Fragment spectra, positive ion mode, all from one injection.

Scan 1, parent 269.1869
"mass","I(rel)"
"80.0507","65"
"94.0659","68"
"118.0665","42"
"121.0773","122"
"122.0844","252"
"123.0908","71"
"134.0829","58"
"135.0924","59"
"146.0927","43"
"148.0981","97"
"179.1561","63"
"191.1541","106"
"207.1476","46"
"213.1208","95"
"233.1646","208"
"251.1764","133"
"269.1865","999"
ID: Precursor loses H2O to 251.1764. Small ions: 148.0981 C6H14NO3+, 135.0924 C8H11N2+, 94.0659 C6H8N+. RT 6.0 min.

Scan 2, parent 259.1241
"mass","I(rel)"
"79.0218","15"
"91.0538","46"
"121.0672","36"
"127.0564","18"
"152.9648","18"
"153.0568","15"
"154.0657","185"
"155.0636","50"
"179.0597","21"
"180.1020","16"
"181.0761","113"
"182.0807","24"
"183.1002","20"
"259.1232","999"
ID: Candidate ion formulas, none certain: C18H15N2+ (score 0.31, explains 31%). RT 6.3 min.

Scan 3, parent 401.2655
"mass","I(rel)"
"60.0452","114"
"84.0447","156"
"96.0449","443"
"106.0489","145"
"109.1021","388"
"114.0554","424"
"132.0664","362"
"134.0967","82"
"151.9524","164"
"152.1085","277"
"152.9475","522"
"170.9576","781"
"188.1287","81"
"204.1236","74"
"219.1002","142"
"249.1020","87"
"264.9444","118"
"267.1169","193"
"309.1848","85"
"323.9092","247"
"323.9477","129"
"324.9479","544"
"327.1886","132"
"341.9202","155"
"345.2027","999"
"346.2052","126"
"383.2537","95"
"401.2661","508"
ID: Tentative composition C20H37N2O6+. This ion alone may not settle the call. RT 6.5 min.

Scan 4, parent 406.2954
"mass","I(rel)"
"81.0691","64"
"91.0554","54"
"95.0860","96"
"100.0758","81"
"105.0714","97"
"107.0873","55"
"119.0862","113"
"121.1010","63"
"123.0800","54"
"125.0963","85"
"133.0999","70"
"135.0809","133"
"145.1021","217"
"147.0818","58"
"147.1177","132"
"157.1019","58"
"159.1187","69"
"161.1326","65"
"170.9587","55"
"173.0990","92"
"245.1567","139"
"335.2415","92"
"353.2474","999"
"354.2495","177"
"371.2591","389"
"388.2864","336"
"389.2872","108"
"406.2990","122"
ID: Ion formula C24H40NO4+; adduct and structure open. RT 6.6 min.

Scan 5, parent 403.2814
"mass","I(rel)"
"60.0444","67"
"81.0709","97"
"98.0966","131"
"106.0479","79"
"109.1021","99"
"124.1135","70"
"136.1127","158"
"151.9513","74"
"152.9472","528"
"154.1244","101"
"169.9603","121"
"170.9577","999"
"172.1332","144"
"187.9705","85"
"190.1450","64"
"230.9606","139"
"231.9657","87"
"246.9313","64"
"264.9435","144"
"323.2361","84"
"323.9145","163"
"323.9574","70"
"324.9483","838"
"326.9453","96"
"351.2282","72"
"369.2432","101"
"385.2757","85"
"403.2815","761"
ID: Small ions: 136.1127 C9H14N+, 109.1021 C8H13+, 98.0966 C6H12N+, 81.0709 C6H9+, 60.0444 C2H6NO+. RT 6.7 min.

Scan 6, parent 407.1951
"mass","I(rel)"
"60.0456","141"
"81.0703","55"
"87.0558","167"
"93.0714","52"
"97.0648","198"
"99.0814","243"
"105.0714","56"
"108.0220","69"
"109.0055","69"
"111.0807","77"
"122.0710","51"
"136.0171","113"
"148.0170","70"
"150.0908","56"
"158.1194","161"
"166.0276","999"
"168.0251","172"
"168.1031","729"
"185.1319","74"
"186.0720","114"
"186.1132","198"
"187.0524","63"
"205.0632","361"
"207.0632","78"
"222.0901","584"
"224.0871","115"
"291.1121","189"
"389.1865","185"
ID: Precursor loses H2O to 389.1865. Small ions: 99.0814 C6H11O+, 87.0558 C3H7N2O+, 81.0703 C6H9+. RT 6.7 min.

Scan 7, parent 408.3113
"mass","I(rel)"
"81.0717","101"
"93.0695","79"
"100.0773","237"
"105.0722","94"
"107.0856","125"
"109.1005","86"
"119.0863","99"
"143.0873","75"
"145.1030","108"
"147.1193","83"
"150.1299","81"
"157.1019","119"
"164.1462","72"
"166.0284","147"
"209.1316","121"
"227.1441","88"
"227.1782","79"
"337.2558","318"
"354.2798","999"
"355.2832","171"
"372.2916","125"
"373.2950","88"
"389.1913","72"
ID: Precursor loses 2 H2O to 372.2916, 3 H2O to 354.2798. Candidate ion formulas, none certain: C24H42NO4+ (score 0.52, explains 39%). Assuming C24H42NO4+: fragment formulas: 372.2916 C24H38NO2+, 354.2798 C24H36NO+, 337.2558 C24H33O+, 157.1019 C12H13+, 119.0863 C9H11+, 107.0856 C8H11+, 93.0695 C7H9+. RT 6.7 min.

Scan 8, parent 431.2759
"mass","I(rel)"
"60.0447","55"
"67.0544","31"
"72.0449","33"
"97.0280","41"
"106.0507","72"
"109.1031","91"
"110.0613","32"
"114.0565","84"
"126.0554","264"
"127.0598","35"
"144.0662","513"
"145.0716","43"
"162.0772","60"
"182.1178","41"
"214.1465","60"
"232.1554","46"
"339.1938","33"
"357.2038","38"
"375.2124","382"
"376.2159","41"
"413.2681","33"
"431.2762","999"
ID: Tentative composition C21H39N2O7+. RT 7.0 min.
Peak assignments: 431.2762 precursor | 413.2681 C21H37N2O6+ (H2O lost) | 357.2038 C17H29N2O6+ (C4H10O lost) | 232.1554 C11H22NO4+ (C10H17NO3 lost) | 214.1465 C14H18N2+• | 182.1178 C10H16NO2+ | 162.0772 C6H12NO4+ | 144.0662 C6H10NO3+ | 126.0554 C6H8NO2+ | 114.0565 C5H8NO2+ | 110.0613 C6H8NO+ | 106.0507 C3H8NO3+ | 97.0280 C5H5O2+ | 72.0449 C3H6NO+ | 67.0544 C5H7+ | 60.0447 C2H6NO+

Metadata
Organism or sample type: Streptomyces sp. BRA-346
Instrument: ESI-qQTOF Impact II
Dose: 50 uM
Treatment: sodium butyrate
Method: positive mode UPLC-MS/MS
Extract: ethyl acetate crude extract
Dataset: Streptomyces sp. BRA-346 ChemicalElicitation Sup
Tags: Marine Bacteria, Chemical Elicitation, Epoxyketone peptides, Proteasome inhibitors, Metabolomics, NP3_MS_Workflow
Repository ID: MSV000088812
